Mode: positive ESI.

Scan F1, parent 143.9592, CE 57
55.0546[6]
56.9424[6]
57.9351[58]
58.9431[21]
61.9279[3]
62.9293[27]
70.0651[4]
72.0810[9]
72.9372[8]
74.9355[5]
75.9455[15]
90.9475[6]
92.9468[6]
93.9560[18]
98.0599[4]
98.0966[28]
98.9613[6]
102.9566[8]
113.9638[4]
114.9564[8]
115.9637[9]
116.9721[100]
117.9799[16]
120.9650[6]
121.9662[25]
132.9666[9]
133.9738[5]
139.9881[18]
Reads as inorganic or metal-containing ion. Estimated probability 0.80. Elutes at 2.8 min.

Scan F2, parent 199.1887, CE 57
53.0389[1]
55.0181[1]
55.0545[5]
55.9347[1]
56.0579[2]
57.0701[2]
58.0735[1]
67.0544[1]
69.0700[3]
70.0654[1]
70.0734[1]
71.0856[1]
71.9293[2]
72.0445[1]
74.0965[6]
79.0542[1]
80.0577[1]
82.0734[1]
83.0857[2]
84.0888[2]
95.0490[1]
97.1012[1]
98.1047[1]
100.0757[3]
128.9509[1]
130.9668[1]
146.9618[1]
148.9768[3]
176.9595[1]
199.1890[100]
Fragments with one fitting formula: 74.0965 C4H12N+. Elutes at 2.9 min.

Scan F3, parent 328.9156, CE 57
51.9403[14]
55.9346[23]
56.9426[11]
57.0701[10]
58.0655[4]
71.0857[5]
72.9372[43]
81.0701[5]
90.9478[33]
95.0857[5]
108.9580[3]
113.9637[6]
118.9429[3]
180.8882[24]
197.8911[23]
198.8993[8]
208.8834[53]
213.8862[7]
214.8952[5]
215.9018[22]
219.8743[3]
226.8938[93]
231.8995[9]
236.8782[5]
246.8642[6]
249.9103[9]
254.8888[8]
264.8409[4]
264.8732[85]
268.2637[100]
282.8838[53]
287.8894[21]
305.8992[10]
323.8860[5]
Reads as inorganic or metal-containing ion. Estimated probability 0.80. Elutes at 3.0 min.

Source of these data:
Organism listed for the study: Eggerthella lenta
Mass spectrometer: Thermo Q Exactive HF hybrid Orbitrap
Sample: material: Bacterial culture supernatant; chromatography: HILIC; ACQUITY UPLC BEH Amide (150 x 2.1mm,1.7um); time point: TP3
Study: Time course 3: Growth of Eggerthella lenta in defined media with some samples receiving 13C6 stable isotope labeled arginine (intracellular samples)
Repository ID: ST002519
